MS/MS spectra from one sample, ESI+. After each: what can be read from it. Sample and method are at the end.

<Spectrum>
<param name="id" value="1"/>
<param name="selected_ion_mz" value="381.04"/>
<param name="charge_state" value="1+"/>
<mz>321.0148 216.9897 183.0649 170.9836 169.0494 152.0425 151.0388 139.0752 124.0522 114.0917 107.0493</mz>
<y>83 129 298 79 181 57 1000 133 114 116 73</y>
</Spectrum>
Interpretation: Small ions: 114.0917 C6H12NO+. No formula scored well. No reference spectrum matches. RT 2.9 min.

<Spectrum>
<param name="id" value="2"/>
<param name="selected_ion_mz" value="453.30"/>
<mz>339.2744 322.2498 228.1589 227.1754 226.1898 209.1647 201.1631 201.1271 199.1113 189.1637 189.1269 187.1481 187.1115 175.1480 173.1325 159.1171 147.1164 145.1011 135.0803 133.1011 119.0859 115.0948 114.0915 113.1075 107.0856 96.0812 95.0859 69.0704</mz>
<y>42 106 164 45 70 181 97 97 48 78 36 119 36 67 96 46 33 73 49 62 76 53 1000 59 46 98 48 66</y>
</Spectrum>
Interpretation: Small ions: 173.1325 C13H17+, 119.0859 C9H11+, 113.1075 C6H13N2+, 96.0812 C6H10N+, 69.0704 C5H9+. No formula scored well. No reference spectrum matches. RT 2.9 min.

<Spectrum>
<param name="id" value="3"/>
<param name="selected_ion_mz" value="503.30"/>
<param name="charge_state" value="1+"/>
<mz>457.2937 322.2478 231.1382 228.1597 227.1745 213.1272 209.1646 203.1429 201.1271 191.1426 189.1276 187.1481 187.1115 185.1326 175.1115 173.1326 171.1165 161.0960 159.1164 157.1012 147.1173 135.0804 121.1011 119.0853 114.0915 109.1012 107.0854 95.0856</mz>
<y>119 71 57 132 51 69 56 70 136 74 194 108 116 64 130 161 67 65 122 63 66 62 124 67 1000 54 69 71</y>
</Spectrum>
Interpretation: Small ions: 173.1326 C13H17+, 171.1165 C13H15+, 157.1012 C12H13+, 119.0853 C9H11+, 109.1012 C8H13+, 107.0854 C8H11+, 95.0856 C7H11+. No formula scored well. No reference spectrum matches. RT 3.0 min.

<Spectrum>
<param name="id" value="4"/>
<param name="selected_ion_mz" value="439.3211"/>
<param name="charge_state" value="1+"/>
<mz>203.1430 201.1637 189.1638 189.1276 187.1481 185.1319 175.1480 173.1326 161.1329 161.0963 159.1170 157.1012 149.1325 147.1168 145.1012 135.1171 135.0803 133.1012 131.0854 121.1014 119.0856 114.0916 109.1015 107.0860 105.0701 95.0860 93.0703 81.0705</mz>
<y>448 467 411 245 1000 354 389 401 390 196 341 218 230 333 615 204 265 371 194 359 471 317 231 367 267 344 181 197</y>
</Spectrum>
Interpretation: Small ions: 173.1326 C13H17+, 157.1012 C12H13+, 149.1325 C11H17+, 131.0854 C10H11+, 119.0856 C9H11+, 109.1015 C8H13+, 107.0860 C8H11+, 105.0701 C8H9+, 95.0860 C7H11+, 93.0703 C7H9+, 81.0705 C6H9+. No formula scored well. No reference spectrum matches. RT 3.2 min.

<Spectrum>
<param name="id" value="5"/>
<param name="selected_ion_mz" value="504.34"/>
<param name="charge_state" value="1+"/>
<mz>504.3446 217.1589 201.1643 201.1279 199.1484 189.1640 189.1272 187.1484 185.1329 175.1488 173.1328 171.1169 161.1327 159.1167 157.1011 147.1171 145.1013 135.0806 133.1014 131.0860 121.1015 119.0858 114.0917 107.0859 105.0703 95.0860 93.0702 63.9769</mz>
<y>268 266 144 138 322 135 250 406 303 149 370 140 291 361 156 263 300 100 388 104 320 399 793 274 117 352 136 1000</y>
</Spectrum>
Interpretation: Small ions: 173.1328 C13H17+, 171.1169 C13H15+, 157.1011 C12H13+, 131.0860 C10H11+, 119.0858 C9H11+, 114.0917 C6H12NO+, 107.0859 C8H11+, 105.0703 C8H9+, 95.0860 C7H11+, 93.0702 C7H9+. No formula scored well. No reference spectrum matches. RT 3.2 min.

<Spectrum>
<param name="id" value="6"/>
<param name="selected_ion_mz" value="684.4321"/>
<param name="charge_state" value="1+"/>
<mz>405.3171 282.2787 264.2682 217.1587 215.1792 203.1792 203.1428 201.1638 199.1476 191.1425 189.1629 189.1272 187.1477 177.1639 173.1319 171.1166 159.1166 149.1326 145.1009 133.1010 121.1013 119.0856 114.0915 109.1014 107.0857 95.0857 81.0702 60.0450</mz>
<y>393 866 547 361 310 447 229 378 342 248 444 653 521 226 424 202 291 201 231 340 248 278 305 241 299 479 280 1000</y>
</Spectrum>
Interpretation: Small ions: 171.1166 C13H15+, 149.1326 C11H17+, 119.0856 C9H11+, 109.1014 C8H13+, 107.0857 C8H11+, 95.0857 C7H11+, 81.0702 C6H9+, 60.0450 C2H6NO+. No formula scored well. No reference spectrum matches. RT 3.2 min.

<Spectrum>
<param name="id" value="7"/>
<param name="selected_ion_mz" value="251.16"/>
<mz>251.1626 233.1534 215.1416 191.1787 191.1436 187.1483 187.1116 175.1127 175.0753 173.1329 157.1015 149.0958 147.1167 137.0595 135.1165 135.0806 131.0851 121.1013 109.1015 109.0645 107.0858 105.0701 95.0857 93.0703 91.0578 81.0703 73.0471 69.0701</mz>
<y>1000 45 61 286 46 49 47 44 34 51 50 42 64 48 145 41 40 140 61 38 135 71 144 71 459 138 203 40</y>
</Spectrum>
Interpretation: Small ions: 173.1329 C13H17+, 95.0857 C7H11+, 93.0703 C7H9+, 81.0703 C6H9+, 69.0701 C5H9+. No formula scored well. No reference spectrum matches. RT 3.0 min.

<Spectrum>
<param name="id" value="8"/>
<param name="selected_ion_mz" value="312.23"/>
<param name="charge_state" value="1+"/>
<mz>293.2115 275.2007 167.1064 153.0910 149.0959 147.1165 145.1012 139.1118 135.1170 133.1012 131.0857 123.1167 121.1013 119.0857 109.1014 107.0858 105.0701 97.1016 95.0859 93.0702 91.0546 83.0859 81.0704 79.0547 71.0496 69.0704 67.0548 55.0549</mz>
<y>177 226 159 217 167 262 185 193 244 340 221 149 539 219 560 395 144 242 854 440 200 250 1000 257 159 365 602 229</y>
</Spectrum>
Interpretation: Small ions: 131.0857 C10H11+, 119.0857 C9H11+, 109.1014 C8H13+, 107.0858 C8H11+, 105.0701 C8H9+, 97.1016 C7H13+, 95.0859 C7H11+, 93.0702 C7H9+, 91.0546 C7H7+, 83.0859 C6H11+, 81.0704 C6H9+, 79.0547 C6H7+, 71.0496 C4H7O+, 69.0704 C5H9+, 67.0548 C5H7+, 55.0549 C4H7+. No formula scored well. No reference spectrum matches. RT 3.4 min.

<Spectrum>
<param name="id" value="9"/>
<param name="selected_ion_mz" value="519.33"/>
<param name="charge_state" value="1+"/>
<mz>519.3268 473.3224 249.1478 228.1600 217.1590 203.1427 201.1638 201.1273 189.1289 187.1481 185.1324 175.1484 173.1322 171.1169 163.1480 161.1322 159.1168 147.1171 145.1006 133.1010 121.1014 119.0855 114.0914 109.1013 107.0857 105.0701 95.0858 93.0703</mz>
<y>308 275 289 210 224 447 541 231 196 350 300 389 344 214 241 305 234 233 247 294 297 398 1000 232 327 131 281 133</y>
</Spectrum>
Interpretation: Small ions: 173.1322 C13H17+, 171.1169 C13H15+, 163.1480 C12H19+, 119.0855 C9H11+, 109.1013 C8H13+, 107.0857 C8H11+, 105.0701 C8H9+, 95.0858 C7H11+, 93.0703 C7H9+. No formula scored well. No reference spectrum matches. RT 3.3 min.

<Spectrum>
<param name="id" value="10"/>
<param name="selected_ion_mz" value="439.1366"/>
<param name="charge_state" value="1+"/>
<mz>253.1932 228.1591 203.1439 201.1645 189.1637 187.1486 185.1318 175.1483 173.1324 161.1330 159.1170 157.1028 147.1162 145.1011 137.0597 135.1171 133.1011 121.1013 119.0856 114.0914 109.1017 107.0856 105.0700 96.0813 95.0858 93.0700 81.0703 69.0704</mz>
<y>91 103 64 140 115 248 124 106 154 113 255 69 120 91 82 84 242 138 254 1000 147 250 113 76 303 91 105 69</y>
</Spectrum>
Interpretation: Small ions: 173.1324 C13H17+, 119.0856 C9H11+, 109.1017 C8H13+, 107.0856 C8H11+, 105.0700 C8H9+, 96.0813 C6H10N+, 95.0858 C7H11+, 93.0700 C7H9+, 81.0703 C6H9+, 69.0704 C5H9+. No formula scored well. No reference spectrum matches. RT 3.1 min.

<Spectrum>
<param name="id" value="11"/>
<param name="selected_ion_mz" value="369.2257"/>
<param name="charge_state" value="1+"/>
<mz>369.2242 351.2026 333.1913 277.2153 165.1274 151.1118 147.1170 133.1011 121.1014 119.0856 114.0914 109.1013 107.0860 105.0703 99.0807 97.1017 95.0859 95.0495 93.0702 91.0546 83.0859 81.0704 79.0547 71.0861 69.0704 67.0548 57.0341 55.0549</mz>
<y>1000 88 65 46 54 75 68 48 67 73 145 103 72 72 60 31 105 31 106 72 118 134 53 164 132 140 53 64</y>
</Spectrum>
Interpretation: Small ions: 119.0856 C9H11+, 109.1013 C8H13+, 107.0860 C8H11+, 105.0703 C8H9+, 99.0807 C6H11O+, 97.1017 C7H13+, 95.0859 C7H11+, 95.0495 C6H7O+, 93.0702 C7H9+, 91.0546 C7H7+, 83.0859 C6H11+, 81.0704 C6H9+, 79.0547 C6H7+, 71.0861 C5H11+, 69.0704 C5H9+, 67.0548 C5H7+, 57.0341 C3H5O+, 55.0549 C4H7+. No formula scored well. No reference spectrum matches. RT 3.4 min.

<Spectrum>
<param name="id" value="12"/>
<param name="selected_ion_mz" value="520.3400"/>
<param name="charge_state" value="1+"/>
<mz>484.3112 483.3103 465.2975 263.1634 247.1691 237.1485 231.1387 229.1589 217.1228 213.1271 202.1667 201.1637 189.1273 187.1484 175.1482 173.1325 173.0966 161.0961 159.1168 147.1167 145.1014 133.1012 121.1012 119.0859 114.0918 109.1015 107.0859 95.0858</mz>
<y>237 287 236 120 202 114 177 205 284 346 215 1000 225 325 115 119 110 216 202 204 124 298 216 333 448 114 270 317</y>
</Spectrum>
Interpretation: Small ions: 173.1325 C13H17+, 119.0859 C9H11+, 114.0918 C6H12NO+, 109.1015 C8H13+, 107.0859 C8H11+, 95.0858 C7H11+. No formula scored well. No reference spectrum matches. RT 3.3 min.

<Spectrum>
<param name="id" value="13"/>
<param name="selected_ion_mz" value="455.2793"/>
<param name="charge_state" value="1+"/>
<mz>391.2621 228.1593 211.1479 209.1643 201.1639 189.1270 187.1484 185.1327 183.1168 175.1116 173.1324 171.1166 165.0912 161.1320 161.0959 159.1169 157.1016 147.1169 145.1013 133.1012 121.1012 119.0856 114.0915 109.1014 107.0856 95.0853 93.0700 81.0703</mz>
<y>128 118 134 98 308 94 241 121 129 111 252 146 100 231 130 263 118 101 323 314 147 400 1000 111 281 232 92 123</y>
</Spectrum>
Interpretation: Small ions: 173.1324 C13H17+, 171.1166 C13H15+, 157.1016 C12H13+, 119.0856 C9H11+, 109.1014 C8H13+, 107.0856 C8H11+, 95.0853 C7H11+, 93.0700 C7H9+, 81.0703 C6H9+. No formula scored well. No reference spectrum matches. RT 3.0 min.

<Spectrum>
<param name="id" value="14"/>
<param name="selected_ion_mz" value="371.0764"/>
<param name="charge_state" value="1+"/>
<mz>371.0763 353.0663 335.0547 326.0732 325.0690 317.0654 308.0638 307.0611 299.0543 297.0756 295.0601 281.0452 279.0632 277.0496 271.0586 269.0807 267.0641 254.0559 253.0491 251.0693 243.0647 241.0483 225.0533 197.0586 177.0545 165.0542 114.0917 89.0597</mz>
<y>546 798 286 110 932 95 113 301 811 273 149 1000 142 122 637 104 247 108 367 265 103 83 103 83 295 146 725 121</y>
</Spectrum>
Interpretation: Small ions: 114.0917 C6H12NO+, 89.0597 C4H9O2+. No formula scored well. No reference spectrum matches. RT 2.9 min.

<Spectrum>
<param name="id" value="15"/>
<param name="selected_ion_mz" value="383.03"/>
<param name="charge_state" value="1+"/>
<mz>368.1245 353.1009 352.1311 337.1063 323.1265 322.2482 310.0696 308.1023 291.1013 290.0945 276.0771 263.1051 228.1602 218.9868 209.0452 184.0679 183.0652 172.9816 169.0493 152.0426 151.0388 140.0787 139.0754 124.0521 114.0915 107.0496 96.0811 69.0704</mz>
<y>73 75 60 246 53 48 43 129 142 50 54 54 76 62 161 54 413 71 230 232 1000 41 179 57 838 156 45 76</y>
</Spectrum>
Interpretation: Small ions: 107.0496 C7H7O+, 69.0704 C5H9+. No formula scored well. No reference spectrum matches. RT 2.9 min.

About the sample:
Sample origin: Euphorbiaceae
MS platform: Q-Exactive Plus
Preparation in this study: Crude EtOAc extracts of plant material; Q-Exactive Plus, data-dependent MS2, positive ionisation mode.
Extract: ethyl acetate
Material: plant crude extract
Setting: New Caledonia
Method: Q-Exactive Plus, ddMS2, positive mode
Data set: New Caledonian Euphorbiaceae part1
